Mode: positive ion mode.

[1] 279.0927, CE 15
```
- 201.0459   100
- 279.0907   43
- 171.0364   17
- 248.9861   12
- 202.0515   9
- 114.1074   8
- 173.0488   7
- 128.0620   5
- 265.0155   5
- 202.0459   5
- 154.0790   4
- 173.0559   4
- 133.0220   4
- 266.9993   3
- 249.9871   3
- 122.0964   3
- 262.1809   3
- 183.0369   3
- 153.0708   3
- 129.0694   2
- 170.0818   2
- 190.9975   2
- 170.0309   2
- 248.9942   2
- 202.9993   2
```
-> Tentatively Triphenylphosphine oxide, O=P(c1ccccc1)(c1ccccc1)c1ccccc1 or a related isomer (C18H15OP, [M+H]+). Likely class: Benzene and substituted derivatives. (p = 0.64). It comes off at 1086 s.
Candidates for C18H15OP [M+H]+, with the chance of each: 0.36 Triphenylphosphine oxide, O=P(c1ccccc1)(c1ccccc1)c1ccccc1 | 0.07 5-phenyl-8,9-dihydrobenzo[b]phosphindole 5-oxide, O=P1(c2ccccc2)C2=C(CCC=C2)c2ccccc21 | 0.05 2-diphenylphosphanylphenol, Oc1ccccc1P(c1ccccc1)c1ccccc1 | 0.52 not listed
Annotated peaks: 201.0459: C12H10OP+ (loss of C6H6) | 279.0907: C18H16OP+ precursor

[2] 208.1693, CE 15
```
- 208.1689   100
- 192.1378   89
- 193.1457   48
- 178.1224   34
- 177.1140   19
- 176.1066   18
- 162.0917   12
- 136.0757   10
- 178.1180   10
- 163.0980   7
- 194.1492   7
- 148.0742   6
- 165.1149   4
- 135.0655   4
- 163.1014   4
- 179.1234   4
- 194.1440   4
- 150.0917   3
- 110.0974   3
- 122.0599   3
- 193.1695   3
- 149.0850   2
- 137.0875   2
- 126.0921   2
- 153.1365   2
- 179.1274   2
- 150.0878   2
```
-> Best ion formula, uncertain: C13H22NO+. (p = 0.57). It comes off at 1089 s.
Candidates for C13H21NO [M+H]+, with the chance of each: 0.13 CC(C)(C)c1ccc(O)c(C(C)(C)C)n1 (in silico) | 0.87 not listed
Annotated peaks: 136.0757: C8H10NO+ (loss of C5H12) | 178.1224: C11H16NO+ (loss of C2H6) | 192.1378: C12H18NO+ (loss of CH4) | 193.1457: C12H19NO+• | 208.1689: C13H22NO+ precursor

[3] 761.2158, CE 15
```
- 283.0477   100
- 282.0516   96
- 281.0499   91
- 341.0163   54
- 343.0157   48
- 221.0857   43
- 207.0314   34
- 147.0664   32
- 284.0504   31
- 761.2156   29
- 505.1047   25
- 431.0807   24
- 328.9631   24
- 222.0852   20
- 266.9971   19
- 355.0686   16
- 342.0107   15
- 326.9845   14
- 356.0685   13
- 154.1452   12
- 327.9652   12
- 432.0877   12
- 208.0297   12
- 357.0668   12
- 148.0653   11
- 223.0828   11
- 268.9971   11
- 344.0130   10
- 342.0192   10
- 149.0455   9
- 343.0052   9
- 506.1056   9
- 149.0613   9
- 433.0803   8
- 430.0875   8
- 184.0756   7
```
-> Low-mass fragments fit 149.0455 C6H5N4O+, 147.0664 C7H7N4+. It comes off at 1092 s.

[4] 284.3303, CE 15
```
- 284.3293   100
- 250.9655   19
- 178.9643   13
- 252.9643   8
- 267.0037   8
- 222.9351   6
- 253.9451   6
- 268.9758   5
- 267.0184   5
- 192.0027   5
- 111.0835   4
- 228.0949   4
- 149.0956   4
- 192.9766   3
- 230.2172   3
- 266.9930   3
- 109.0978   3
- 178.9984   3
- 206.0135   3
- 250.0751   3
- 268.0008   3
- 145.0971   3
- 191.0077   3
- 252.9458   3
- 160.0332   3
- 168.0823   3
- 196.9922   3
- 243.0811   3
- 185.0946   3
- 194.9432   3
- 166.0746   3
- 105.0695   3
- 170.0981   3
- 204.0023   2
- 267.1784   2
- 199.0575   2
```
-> Unassigned. It comes off at 1094 s.

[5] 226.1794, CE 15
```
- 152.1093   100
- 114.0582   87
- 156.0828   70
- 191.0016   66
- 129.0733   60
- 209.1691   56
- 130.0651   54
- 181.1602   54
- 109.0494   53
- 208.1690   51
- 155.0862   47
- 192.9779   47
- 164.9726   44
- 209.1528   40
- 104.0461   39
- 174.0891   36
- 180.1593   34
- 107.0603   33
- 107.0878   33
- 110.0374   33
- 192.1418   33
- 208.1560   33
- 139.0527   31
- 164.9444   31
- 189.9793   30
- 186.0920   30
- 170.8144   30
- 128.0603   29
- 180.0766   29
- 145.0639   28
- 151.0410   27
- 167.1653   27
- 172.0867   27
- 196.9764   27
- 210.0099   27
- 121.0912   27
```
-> Best ion formula, uncertain: C13H24NO2+. Some main peaks are unassigned, so the spectrum may be mixed. It comes off at 1095 s.

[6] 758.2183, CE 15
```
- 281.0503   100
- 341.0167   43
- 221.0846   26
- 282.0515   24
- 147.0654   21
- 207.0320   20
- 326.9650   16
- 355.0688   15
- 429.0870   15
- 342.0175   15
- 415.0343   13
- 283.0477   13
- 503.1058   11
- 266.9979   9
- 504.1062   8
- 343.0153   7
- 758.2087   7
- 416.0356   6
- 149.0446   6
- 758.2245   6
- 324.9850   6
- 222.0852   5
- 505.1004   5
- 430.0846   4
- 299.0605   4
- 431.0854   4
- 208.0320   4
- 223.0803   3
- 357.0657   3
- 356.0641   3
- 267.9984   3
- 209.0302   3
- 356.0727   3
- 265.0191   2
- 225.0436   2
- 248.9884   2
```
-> Low-mass fragments fit 149.0446 C5H9O5+, 147.0654 C6H11O4+. It comes off at 1101 s.

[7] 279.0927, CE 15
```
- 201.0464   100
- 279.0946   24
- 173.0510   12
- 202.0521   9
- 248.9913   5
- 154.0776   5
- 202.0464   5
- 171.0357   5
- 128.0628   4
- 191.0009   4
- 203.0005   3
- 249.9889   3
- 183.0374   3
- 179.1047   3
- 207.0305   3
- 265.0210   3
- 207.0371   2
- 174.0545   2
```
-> [M+H]+ of C18H15OP; best candidate, uncertain: Triphenylphosphine oxide, O=P(c1ccccc1)(c1ccccc1)c1ccccc1. Likely class: Benzene and substituted derivatives. A better scan would help confirm this. (p = 0.70). It comes off at 1102 s.
Candidates for C18H15OP [M+H]+, with the chance of each: 0.70 Triphenylphosphine oxide, O=P(c1ccccc1)(c1ccccc1)c1ccccc1 | 0.30 not listed
Annotated peaks: 201.0464: C12H10OP+ (loss of C6H6) | 279.0946: C18H16OP+ precursor

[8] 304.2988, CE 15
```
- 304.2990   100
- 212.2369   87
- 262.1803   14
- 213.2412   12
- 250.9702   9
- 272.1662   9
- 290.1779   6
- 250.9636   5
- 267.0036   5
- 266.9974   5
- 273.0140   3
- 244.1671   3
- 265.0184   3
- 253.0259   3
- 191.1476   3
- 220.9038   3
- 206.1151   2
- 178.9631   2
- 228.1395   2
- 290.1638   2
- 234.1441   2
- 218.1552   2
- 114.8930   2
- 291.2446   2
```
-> Tentatively Benzododecinium, CCCCCCCCCCCC[N+](C)(C)Cc1ccccc1 or a related isomer (C21H38N, [M]+). A better scan would help confirm this. (p = 0.52). It comes off at 1104 s.
Candidates for C21H38N [M]+, with the chance of each: 0.52 Benzododecinium, CCCCCCCCCCCC[N+](C)(C)Cc1ccccc1 | 0.48 not listed
Annotated peaks: 212.2369: C14H30N+ (loss of C7H8) | 304.2990: C21H38N+ precursor

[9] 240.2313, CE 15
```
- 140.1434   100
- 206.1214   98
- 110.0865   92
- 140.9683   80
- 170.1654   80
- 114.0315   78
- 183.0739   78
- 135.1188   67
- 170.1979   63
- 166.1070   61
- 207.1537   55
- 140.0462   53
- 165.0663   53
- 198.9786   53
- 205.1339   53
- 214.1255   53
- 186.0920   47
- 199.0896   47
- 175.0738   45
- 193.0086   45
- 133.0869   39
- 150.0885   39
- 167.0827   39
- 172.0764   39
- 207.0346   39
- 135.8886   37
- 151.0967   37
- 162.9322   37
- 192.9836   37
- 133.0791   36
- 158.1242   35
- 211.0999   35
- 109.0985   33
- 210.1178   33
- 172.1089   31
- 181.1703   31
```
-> Best ion formula, uncertain: C15H30NO+. It comes off at 1107 s.

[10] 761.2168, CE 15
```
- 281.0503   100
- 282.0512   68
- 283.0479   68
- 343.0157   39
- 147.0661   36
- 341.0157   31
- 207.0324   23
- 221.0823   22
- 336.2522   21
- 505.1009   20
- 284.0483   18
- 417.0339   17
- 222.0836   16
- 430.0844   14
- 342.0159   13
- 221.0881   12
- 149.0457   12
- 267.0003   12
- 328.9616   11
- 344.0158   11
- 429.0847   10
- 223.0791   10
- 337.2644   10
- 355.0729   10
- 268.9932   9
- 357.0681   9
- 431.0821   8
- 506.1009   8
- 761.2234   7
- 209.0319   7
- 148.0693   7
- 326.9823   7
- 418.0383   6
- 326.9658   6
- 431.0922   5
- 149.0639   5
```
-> Low-mass fragments fit 149.0457 C6H5N4O+, 147.0661 C7H7N4+. It comes off at 1110 s.

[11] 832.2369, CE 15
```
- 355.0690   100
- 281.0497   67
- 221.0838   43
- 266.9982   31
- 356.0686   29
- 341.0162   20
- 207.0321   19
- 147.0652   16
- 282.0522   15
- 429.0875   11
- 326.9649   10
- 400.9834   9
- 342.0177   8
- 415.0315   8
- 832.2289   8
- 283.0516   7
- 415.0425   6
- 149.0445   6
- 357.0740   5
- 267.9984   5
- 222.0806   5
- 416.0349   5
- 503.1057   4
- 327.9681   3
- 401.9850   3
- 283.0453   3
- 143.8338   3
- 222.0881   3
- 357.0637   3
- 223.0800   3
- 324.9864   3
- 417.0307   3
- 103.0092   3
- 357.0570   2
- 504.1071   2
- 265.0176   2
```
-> Low-mass fragments fit 149.0445 C5H9O5+, 147.0652 C6H11O4+. It comes off at 1117 s.

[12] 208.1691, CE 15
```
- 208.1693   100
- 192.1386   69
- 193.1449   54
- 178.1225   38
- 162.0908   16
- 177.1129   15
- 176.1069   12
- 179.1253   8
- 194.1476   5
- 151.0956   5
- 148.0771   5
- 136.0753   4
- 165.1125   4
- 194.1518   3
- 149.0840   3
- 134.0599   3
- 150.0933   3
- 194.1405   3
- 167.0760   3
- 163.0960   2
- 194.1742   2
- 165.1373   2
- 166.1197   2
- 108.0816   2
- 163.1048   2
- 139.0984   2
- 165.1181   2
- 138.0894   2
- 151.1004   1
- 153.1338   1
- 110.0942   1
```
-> Best ion formula, uncertain: C13H22NO+. Another ion of the same compound would help confirm this. (p = 0.68). It comes off at 1122 s.
Annotated peaks: 136.0753: C8H10NO+ (loss of C5H12) | 178.1225: C11H16NO+ (loss of C2H6) | 192.1386: C12H18NO+ (loss of CH4) | 208.1693: C13H22NO+ precursor

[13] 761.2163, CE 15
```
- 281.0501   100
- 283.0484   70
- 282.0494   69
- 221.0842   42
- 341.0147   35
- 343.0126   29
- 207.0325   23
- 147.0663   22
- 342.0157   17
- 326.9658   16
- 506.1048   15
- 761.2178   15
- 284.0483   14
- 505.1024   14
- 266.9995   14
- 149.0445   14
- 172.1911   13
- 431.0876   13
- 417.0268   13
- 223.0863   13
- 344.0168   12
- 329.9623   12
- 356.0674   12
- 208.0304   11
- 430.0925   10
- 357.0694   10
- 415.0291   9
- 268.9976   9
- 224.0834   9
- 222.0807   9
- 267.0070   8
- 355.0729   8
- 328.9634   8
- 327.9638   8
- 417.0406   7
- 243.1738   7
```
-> Low-mass fragments fit 149.0445 C5H9O5+, 147.0663 C7H7N4+. It comes off at 1125 s.

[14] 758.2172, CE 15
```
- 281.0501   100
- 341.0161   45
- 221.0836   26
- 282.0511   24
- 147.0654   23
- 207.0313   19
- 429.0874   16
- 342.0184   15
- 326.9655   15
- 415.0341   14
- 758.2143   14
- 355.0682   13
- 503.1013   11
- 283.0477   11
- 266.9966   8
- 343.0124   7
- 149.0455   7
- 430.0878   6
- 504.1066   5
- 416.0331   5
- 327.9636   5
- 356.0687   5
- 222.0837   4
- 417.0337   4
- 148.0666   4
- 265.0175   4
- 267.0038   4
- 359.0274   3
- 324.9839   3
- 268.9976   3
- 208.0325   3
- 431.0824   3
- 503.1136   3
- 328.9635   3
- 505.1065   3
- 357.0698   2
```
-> Low-mass fragments fit 149.0455 C6H5N4O+, 147.0654 C6H11O4+. It comes off at 1134 s.

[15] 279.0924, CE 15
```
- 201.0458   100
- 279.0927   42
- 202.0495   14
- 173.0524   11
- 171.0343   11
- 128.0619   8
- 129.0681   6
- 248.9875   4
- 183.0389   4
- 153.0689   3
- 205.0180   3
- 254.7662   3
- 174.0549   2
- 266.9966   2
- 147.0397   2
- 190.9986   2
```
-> [M+H]+ of C18H15OP; best candidate, uncertain: Triphenylphosphine oxide, O=P(c1ccccc1)(c1ccccc1)c1ccccc1. A better scan would help confirm this. (p = 0.58). It comes off at 1135 s.
Candidates for C18H15OP [M+H]+, with the chance of each: 0.58 Triphenylphosphine oxide, O=P(c1ccccc1)(c1ccccc1)c1ccccc1 | 0.04 2-diphenylphosphanylphenol, Oc1ccccc1P(c1ccccc1)c1ccccc1 | 0.38 not listed
Annotated peaks: 201.0458: C12H10OP+ (loss of C6H6) | 279.0927: C18H16OP+ precursor

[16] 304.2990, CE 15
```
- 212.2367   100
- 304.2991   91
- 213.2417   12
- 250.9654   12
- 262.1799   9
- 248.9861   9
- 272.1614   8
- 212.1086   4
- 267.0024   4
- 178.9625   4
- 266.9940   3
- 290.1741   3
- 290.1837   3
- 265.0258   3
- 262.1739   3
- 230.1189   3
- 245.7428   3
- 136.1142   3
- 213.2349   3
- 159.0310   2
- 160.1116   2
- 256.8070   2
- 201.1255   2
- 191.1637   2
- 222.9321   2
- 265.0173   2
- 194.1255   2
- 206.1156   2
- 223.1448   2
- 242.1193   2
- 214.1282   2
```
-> Tentatively Benzododecinium, CCCCCCCCCCCC[N+](C)(C)Cc1ccccc1 or a related isomer (C21H38N, [M]+). A better scan would help confirm this. (p = 0.52). It comes off at 1137 s.
Candidates for C21H38N [M]+, with the chance of each: 0.52 Benzododecinium, CCCCCCCCCCCC[N+](C)(C)Cc1ccccc1 | 0.48 not listed
Annotated peaks: 212.2367: C14H30N+ (loss of C7H8) | 304.2991: C21H38N+ precursor

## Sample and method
MS platform: Waters SYNAPT G2-S
